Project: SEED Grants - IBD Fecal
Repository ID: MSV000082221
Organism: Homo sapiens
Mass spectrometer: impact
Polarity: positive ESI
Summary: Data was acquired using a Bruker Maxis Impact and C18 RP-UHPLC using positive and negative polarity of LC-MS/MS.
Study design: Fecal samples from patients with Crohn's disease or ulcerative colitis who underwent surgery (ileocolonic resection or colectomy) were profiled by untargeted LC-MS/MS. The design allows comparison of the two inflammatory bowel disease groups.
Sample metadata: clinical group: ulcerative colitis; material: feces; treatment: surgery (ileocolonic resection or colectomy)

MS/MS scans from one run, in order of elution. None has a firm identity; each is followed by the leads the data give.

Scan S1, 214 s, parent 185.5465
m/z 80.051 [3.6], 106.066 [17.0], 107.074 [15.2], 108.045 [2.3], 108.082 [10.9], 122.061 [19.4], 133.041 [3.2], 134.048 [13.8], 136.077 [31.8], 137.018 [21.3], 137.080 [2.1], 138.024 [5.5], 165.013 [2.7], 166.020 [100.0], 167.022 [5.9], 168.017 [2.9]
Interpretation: No confident match or formula.

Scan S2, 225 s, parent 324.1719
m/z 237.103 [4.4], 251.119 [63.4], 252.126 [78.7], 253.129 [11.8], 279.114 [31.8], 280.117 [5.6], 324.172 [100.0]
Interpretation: [M+H]+ of C19H21N3O2; a weak lead is COc1ccc(-c2nc3ccc(C)cn3c2CC(=O)N(C)C)cc1 or something close to it. Class: Azoles.
Chance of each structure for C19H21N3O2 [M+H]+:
COc1ccc(-c2nc3ccc(C)cn3c2CC(=O)N(C)C)cc1, p=13%
Cc1ccc(-c2[nH]c3cc(=O)c(C)cn3c2CC(=O)N(C)C)cc1, p=6%
Cc1ccc(-c2nc3c(O)cc(C)cn3c2CC(=O)N(C)C)cc1, p=5%
not listed, p=76%
Peaks:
237.103 = C15H13N2O+ loss of C4H9NO
251.119 = C16H15N2O+ loss of C3H7NO
279.114 = C17H15N2O2+ loss of C2H7N
324.172 = C19H22N3O2+ (precursor)

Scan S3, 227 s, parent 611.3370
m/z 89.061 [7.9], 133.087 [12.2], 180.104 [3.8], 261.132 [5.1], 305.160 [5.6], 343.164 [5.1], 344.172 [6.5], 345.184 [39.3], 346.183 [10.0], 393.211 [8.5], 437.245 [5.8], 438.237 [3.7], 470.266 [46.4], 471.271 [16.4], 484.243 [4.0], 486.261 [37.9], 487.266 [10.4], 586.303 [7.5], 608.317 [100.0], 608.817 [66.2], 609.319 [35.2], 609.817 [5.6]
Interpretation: Tentative composition C33H45N4O7+. What was isolated is the M+2 isotope of that ion.

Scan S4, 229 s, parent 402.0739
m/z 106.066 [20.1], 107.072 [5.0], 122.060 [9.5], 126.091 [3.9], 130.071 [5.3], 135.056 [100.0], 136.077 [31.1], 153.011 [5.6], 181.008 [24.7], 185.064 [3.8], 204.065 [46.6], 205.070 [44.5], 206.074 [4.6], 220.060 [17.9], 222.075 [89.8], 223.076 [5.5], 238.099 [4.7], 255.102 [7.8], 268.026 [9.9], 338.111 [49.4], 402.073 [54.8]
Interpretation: Likely Cc1c(OCC(F)(F)F)ccnc1CS(=O)(=O)c1nc2ccc(O)cc2[nH]1 (C16H14F3N3O4S, [M+H]+). Class: Benzimidazoles.
Chance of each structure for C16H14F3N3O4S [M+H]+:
Cc1c(OCC(F)(F)F)ccnc1CS(=O)(=O)c1nc2ccc(O)cc2[nH]1, p=71%
Cc1c(OCC(F)(F)F)cc[n+]([O-])c1CS(=O)(=O)c1nc2ccccc2[nH]1, p=4%
not listed, p=25%
Peaks:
122.060 = C7H8NO+
255.102 = C14H14F3O+
338.111 = C16H15F3N3O2+ loss of O2S
402.073 = C16H15F3N3O4S+ (precursor)

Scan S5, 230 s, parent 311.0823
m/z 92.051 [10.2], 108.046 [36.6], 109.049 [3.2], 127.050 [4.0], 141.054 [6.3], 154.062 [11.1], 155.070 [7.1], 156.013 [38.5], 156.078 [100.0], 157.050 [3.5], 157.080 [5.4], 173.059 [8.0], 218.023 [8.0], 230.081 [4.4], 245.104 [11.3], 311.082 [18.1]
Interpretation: Likely Sulfadimethoxine, COc1cc(NS(=O)(=O)c2ccc(N)cc2)nc(OC)n1 (C12H14N4O4S, [M+H]+). Class: Benzene and substituted derivatives.
Chance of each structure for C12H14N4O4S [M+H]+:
Sulfadimethoxine, COc1cc(NS(=O)(=O)c2ccc(N)cc2)nc(OC)n1, p=79%
sulphamoprine, COc1cc(OC)nc(NS(=O)(=O)c2ccc(N)cc2)n1, p=9%
Sulfadoxine, COc1ncnc(NS(=O)(=O)c2ccc(N)cc2)c1OC, p=5%
not listed, p=7%
Peaks:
92.051 = C6H6N+ (*c1ccc(N)cc1)
108.046 = C6H6NO+
154.062 = C6H8N3O2+ (*Nc1cc(OC)nc(OC)n1)
156.013 = C6H6NO2S+ (*S(=O)(=O)c1ccc(N)cc1)
156.078 = C6H10N3O2+ (*Nc1cc(OC)nc(OC)n1)
245.104 = C12H13N4O2+ loss of H2O2S
311.082 = C12H15N4O4S+ (precursor)

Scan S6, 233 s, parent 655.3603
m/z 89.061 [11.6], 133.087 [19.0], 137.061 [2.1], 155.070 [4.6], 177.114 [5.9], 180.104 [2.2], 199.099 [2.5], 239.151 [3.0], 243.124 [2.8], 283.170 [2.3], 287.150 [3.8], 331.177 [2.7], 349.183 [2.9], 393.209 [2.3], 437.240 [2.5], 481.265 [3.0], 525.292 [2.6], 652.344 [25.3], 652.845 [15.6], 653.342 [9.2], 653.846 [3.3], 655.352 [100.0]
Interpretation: Small ions: 89.061 C4H9O2+. Often a marker: 89.061 (polyethylene glycol unit); isomers are possible.

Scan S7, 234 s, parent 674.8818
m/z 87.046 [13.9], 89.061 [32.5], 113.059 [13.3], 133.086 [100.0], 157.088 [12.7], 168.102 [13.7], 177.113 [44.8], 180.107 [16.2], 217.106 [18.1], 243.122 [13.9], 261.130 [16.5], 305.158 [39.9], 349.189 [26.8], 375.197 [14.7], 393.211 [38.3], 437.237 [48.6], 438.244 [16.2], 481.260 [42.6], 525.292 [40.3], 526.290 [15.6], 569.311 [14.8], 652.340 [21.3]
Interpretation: Small ions: 89.061 C4H9O2+, 87.046 C4H7O2+. Often a marker: 89.061 (polyethylene glycol unit); isomers are possible.

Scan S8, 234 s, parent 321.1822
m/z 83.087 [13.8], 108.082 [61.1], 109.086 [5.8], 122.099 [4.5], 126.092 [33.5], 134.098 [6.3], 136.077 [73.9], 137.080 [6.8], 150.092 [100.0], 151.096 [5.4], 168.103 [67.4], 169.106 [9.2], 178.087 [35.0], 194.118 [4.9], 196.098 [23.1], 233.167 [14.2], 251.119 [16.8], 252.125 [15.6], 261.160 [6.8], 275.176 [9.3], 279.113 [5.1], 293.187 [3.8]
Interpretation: Likely formula C17H24N2O4 ([M+H]+, ion C17H25N2O4+).
Peaks:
83.087 = C6H11+
108.082 = C7H10N+
126.092 = C7H12NO+
134.098 = C9H12N+
136.077 = C8H10NO+
150.092 = C9H12NO+
168.103 = C9H14NO2+
178.087 = C10H12NO2+
194.118 = C11H16NO2+
196.098 = C10H14NO3+
233.167 = C14H21N2O+ loss of C3H4O3
251.119 = C16H15N2O+ loss of CH10O3
252.125 = C13H18NO4+ loss of C4H7N
261.160 = C15H21N2O2+ loss of C2H4O2
275.176 = C16H23N2O2+ loss of CH2O2

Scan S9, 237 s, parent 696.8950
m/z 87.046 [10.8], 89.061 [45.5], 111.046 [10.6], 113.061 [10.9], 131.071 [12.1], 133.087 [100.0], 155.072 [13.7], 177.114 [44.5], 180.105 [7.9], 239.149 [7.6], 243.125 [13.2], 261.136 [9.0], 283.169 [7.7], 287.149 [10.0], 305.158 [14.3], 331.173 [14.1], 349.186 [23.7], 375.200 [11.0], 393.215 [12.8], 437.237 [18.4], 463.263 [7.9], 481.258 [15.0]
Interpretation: Small ions: 89.061 C4H9O2+, 87.046 C4H7O2+. Often a marker: 89.061 (polyethylene glycol unit); isomers are possible.

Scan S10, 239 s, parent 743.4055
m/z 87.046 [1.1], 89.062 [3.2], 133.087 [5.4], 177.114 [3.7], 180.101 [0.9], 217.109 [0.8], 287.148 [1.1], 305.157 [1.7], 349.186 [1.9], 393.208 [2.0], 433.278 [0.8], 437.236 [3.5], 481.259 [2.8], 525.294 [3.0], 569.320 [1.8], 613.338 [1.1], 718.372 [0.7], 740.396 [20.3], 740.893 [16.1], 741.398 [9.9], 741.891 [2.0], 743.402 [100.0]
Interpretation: Small ions: 89.062 C4H9O2+, 87.046 C4H7O2+. Often a marker: 89.062 (polyethylene glycol unit); isomers are possible.

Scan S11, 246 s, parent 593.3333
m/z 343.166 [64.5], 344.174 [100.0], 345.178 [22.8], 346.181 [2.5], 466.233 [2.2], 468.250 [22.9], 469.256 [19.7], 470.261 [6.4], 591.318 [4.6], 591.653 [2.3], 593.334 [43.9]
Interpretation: Likely formula C33H44N4O6 ([M+H]+, ion C33H45N4O6+). Class: Tetrapyrroles and derivatives.
Chance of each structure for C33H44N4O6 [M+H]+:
CCC1=C(C)C(=O)NC1CC1=NC(=Cc2[nH]c(CC3NC(=O)C(CC)C3C)c(C)c2CCC(=O)O)C(CCC(=O)O)=C1C (in silico), p=12%
CCC=C(C)C(Cc1[nH]c(C=C2N=C(CC3NC(=O)C(C)=C3CC)C(C)=C2CCC(=O)O)c(CCC(=O)O)c1C)NC=O, p=4%
not listed, p=84%
Peaks:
468.250 = C26H34N3O5+
469.256 = C30H33N2O3+
593.334 = C33H45N4O6+ (precursor)

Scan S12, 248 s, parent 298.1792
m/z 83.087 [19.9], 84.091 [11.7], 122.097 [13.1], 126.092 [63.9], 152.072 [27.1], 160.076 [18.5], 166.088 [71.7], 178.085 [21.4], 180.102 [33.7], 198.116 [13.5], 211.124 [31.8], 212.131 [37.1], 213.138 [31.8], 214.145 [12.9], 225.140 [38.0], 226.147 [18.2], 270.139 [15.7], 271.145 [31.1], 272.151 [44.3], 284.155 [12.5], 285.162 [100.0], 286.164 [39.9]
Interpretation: Small ions: 122.097 C8H12N+, 83.087 C6H11+.

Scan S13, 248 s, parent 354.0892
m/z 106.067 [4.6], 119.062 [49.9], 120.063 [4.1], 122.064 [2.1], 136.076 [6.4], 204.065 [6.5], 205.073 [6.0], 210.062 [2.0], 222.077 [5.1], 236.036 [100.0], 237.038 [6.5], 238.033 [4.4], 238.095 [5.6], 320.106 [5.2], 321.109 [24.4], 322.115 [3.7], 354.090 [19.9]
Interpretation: Likely Cc1c(OCC(F)(F)F)ccnc1CSc1nc2ccccc2[nH]1 (C16H14F3N3OS, [M+H]+). Class: Benzimidazoles.
Chance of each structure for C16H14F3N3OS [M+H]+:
Cc1c(OCC(F)(F)F)ccnc1CSc1nc2ccccc2[nH]1, p=82%
not listed, p=18%
Peaks:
136.076 = C8H10NO+
354.090 = C16H15F3N3OS+ (precursor)

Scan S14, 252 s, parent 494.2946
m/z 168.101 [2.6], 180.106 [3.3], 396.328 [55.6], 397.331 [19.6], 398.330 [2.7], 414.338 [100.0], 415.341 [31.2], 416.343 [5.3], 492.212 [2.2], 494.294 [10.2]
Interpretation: Likely formula C27H43NO5S ([M+H]+, ion C27H44NO5S+).
Peaks:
396.328 = C27H42NO+ loss of H2O4S
414.338 = C27H44NO2+ loss of SO3
494.294 = C27H44NO5S+ (precursor)

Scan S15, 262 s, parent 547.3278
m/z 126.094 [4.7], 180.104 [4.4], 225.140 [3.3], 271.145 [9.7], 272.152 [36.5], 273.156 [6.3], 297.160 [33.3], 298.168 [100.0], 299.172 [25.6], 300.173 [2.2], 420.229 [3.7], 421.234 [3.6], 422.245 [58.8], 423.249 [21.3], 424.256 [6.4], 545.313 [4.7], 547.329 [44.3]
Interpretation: Likely formula C32H42N4O4 ([M+H]+, ion C32H43N4O4+). A better scan would help confirm this.
Peaks:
180.104 = C10H14NO2+
271.145 = C16H19N2O2+
422.245 = C25H32N3O3+
547.329 = C32H43N4O4+ (precursor)

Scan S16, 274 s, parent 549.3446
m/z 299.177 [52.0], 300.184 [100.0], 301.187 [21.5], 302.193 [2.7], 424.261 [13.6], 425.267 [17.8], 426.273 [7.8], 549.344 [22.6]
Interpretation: Likely formula C32H44N4O4 ([M+H]+, ion C32H45N4O4+). Class: Tetrapyrroles and derivatives. A better scan would help confirm this.
Peaks:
299.177 = C18H23N2O2+
424.261 = C25H34N3O3+
549.344 = C32H45N4O4+ (precursor)

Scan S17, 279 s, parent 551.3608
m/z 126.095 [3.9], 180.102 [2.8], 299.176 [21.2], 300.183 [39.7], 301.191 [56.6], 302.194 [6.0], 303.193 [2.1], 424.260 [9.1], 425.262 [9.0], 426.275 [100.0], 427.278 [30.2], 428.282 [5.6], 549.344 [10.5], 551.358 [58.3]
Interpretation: Tentative composition C32H47N4O4+.
Peaks:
299.176 = C18H23N2O2+
424.260 = C25H34N3O3+
425.262 = C29H33N2O+
426.275 = C25H36N3O3+
551.358 = C32H47N4O4+ (precursor)

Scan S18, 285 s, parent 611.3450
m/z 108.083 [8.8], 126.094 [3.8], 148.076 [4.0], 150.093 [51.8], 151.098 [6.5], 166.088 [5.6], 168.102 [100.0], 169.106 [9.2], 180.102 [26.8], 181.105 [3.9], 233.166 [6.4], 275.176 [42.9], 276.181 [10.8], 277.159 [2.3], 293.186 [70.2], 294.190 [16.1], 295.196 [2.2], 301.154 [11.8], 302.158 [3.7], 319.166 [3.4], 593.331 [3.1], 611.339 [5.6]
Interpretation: Likely formula C33H46N4O7 ([M+H]+, ion C33H47N4O7+). Class: Tetrapyrroles and derivatives.
Peaks:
150.093 = C9H12NO+
166.088 = C9H12NO2+
168.102 = C9H14NO2+
180.102 = C10H14NO2+
233.166 = C14H21N2O+
275.176 = C16H23N2O2+

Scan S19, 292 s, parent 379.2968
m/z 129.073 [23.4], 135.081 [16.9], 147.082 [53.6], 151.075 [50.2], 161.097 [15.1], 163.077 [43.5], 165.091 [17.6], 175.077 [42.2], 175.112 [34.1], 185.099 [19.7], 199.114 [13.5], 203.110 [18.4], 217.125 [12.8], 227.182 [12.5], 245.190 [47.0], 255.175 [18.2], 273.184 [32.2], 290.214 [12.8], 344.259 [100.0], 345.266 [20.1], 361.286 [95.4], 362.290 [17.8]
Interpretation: Likely formula C22H38N2O3 ([M+H]+, ion C22H39N2O3+).
Peaks:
135.081 = C9H11O+
147.082 = C10H11O+
151.075 = C9H11O2+
161.097 = C11H13O+
163.077 = C10H11O2+
175.077 = C11H11O2+
175.112 = C12H15O+
185.099 = C13H13O+
199.114 = C14H15O+
203.110 = C13H15O2+
245.190 = C17H25O+
290.214 = C18H28NO2+ loss of C4H11NO
344.259 = C22H34NO2+ loss of H2O + NH3
361.286 = C22H37N2O2+ loss of H2O

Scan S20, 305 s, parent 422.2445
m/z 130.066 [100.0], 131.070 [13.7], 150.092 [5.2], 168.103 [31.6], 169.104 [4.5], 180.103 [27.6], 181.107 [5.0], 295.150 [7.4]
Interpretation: Likely formula C25H31N3O3 ([M+H]+, ion C25H32N3O3+).
Peaks:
130.066 = C9H8N+
150.092 = C9H12NO+
168.103 = C9H14NO2+
180.103 = C10H14NO2+
295.150 = C23H19+

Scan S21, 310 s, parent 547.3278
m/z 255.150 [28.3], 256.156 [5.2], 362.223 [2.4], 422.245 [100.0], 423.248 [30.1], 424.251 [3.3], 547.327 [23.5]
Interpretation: Likely formula C32H42N4O4 ([M+H]+, ion C32H43N4O4+). Class: Tetrapyrroles and derivatives.
Peaks:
255.150 = C16H19N2O+
422.245 = C25H32N3O3+
547.327 = C32H43N4O4+ (precursor)

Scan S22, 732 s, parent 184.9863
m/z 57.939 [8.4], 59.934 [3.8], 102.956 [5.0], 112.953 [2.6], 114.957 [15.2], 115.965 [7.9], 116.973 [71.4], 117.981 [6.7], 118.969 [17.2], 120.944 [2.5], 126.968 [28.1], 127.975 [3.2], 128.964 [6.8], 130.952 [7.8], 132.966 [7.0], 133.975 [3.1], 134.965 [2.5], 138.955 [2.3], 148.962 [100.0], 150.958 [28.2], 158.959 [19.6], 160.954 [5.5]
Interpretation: Likely inorganic or metal-containing ion.

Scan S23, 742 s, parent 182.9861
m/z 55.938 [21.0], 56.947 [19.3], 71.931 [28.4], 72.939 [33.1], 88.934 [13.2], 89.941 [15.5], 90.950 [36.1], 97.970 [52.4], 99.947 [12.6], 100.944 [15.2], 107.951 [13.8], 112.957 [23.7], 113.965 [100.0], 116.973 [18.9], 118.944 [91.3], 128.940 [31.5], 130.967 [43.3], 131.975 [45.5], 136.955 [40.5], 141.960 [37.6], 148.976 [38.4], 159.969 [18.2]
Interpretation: Likely inorganic or metal-containing ion.

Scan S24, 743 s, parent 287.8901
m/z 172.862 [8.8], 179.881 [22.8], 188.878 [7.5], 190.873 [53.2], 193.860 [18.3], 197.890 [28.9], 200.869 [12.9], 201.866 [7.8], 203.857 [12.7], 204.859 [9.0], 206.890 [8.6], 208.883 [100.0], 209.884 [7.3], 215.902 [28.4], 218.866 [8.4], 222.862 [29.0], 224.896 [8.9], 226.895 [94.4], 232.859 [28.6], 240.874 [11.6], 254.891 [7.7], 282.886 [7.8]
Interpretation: Likely inorganic or metal-containing ion.
